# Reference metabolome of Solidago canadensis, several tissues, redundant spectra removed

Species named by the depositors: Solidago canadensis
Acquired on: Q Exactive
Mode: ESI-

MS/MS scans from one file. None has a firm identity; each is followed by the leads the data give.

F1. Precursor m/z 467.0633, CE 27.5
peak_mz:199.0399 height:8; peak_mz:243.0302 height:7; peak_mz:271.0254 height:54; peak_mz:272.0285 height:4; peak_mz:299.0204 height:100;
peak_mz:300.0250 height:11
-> Ion formula probably C23H15O11-.
Peak assignments: 243.0302 = C13H7O5-; 199.0399 = C12H7O3-

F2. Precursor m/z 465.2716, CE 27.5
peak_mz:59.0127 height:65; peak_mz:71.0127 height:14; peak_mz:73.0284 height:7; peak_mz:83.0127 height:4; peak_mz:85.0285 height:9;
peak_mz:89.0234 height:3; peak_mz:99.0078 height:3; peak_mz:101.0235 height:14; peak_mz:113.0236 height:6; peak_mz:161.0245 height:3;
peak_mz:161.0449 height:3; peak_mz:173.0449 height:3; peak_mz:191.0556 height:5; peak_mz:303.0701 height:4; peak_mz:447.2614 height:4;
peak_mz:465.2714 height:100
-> Formula candidates: C23H37N4O6- 0.46.

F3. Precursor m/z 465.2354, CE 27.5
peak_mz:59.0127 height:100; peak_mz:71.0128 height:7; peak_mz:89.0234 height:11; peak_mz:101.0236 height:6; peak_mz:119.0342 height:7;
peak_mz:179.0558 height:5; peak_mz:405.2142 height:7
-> Formula candidates: C22H33N4O7- 0.19.

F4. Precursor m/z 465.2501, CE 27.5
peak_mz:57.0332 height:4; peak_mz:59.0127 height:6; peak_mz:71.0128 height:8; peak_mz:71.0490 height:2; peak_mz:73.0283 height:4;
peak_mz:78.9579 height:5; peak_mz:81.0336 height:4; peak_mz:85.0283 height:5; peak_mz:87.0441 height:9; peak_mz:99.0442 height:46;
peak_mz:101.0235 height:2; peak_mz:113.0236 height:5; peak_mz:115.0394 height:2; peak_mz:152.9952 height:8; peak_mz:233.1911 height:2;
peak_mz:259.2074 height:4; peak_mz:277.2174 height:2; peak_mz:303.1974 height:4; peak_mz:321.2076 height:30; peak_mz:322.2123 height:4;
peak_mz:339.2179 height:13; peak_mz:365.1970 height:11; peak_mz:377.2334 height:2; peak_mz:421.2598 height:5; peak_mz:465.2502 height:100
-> Ion formula probably C25H37O8-.

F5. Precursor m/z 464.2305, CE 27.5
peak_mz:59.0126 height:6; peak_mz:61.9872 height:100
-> Ion formula probably C25H30N5O4-.

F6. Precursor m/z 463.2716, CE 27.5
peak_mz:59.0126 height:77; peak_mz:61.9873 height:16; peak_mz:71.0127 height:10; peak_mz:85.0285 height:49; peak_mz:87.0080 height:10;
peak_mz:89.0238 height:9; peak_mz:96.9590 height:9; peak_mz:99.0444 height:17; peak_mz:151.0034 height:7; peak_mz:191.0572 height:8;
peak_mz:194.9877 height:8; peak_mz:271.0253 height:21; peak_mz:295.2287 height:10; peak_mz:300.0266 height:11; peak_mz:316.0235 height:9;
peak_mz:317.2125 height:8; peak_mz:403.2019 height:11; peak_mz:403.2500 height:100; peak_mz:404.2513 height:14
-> Formula candidates: C27H35N4O3- 0.20.

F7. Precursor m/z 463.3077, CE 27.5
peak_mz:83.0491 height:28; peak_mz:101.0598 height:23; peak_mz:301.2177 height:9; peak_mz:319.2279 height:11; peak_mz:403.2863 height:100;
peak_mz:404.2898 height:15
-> Neutral losses: C2H4O2 to 403.2863. Formula candidates: C28H39N4O2- 0.46.

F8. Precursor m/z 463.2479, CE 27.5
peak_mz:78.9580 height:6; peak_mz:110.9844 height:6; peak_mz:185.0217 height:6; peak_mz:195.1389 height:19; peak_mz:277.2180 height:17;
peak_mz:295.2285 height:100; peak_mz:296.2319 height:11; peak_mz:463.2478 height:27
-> Ion C22H40O8P-, likely [M-H]- of C22H41O8P; structure open.
Peak assignments: 463.2478 = C22H40O8P- precursor; 295.2285 = C18H31O3-; 277.2180 = C18H29O2-; 195.1389 = C12H19O2-; 185.0217 = C4H10O6P-
Structure candidates for C22H41O8P [M-H]-, most likely first: CCCCCC1OC1CC=CCCCCCCCC(=O)OCC(O)COP(=O)(O)OC (in silico): 0.17; CCCCCC(O)C=CC=CCCCCCCCC(=O)OC(CO)COP(=O)(O)OC (in silico): 0.03; not listed: 0.80

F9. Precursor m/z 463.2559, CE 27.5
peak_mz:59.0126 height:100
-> Formula candidates: C23H35N4O6- 0.14.

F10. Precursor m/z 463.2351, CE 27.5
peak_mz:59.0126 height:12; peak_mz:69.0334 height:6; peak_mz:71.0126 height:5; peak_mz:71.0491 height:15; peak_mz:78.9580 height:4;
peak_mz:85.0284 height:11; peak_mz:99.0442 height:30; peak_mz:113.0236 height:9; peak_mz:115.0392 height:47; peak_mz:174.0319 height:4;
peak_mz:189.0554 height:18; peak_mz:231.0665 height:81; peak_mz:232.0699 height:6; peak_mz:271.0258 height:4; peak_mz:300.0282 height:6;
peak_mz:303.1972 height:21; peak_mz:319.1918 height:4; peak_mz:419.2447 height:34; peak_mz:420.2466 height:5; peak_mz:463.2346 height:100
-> Formula candidates: C26H31N4O4- 0.34.

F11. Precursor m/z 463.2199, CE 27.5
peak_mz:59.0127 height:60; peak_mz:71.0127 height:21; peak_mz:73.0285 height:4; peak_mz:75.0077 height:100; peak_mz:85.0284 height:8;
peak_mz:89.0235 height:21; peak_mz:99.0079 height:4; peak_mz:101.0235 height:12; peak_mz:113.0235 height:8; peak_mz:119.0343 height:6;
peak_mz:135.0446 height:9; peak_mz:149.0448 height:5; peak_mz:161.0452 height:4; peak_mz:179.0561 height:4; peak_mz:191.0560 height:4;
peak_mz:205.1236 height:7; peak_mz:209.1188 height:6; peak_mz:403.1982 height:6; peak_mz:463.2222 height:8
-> Formula candidates: C22H31N4O7- 0.31.

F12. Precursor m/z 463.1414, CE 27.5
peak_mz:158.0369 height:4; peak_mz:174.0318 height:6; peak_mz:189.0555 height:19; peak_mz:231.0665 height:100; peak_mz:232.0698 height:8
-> Possibly a dimer of the ion at 231.0665. Formula candidates: C22H22F3N4O2S- 0.29.

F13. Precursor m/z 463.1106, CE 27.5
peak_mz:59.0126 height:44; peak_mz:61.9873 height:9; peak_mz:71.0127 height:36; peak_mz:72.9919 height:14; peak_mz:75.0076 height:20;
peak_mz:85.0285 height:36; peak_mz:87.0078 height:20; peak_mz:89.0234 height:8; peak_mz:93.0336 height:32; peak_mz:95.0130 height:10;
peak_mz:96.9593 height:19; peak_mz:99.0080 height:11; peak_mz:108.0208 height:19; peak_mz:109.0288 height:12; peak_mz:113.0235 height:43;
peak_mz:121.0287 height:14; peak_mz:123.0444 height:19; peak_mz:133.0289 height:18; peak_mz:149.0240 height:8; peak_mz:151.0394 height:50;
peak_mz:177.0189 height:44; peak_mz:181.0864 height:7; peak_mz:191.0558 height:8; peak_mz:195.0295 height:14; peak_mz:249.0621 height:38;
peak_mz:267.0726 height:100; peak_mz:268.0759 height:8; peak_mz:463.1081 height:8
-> Fragments with one fitting formula: 108.0208 C4H2N3O-. Formula candidates: C19H19N4O10- 0.34.

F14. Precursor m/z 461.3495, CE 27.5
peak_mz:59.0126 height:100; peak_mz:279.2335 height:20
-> Formula candidates: C26H45N4O3- 0.50. If right, neutral C26H46N4O3, [M-H]-.

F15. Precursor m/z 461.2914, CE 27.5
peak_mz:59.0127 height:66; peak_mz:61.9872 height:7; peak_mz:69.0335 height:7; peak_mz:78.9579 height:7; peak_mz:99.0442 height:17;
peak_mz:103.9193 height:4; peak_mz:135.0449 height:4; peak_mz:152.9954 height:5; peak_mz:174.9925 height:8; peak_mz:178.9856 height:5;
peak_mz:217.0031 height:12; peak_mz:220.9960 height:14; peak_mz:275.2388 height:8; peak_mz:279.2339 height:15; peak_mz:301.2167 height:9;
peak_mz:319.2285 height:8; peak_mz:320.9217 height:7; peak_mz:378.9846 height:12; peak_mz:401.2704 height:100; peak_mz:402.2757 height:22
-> The ion is C27H41O6-.

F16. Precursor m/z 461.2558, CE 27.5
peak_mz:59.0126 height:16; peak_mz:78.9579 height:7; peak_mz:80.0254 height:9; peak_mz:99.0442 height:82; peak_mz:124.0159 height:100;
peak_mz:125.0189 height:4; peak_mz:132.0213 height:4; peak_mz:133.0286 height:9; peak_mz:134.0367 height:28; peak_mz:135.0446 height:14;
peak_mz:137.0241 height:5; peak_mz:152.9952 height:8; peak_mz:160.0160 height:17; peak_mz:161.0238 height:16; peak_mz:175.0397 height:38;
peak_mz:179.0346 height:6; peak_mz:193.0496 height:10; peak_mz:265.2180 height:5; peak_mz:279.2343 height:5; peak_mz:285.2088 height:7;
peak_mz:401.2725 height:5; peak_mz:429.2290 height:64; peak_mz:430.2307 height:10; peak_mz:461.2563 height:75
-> Ion formula probably C27H33N4O3-.
Peak assignments: 461.2563 = C27H33N4O3- precursor; 429.2290 = C26H29N4O2- loss of CH4O; 285.2088 = C17H25N4-; 193.0496 = C8H7N3O3-•; 175.0397 = C10H7O3-; 137.0241 = C7H5O3-; 135.0446 = C8H7O2-; 134.0367 = C6H4N3O-; 124.0159 = C4H2N3O2-; 80.0254 = C3H2N3-

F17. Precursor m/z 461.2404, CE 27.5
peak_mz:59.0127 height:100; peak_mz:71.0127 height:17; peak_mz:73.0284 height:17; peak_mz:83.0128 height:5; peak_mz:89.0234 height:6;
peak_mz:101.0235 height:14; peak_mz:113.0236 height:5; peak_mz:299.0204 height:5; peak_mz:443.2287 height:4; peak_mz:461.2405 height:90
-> Formula candidates: C23H33N4O6- 0.26.

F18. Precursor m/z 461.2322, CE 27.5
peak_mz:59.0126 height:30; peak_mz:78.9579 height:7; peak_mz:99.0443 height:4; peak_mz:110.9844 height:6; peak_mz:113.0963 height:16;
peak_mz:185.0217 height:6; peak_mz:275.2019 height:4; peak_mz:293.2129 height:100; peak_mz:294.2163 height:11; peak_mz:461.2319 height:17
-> Ion C22H38O8P-, likely [M-H]- of C22H39O8P; structure open.
Peak assignments: 461.2319 = C22H38O8P- precursor; 293.2129 = C18H29O3-; 275.2019 = C18H27O2-; 185.0217 = C4H10O6P-
Structure candidates for C22H39O8P [M-H]-, most likely first: CCC=CCC1OC1CC=CCCCCCCCC(=O)OCC(O)COP(=O)(O)OC (in silico): 0.15; CCCCCC(=O)C=CC=CCCCCCCCC(=O)OCC(O)COP(=O)(O)OC (in silico): 0.07; not listed: 0.78

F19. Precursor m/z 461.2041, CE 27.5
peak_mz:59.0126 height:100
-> Formula candidates: C22H29N4O7- 0.37.
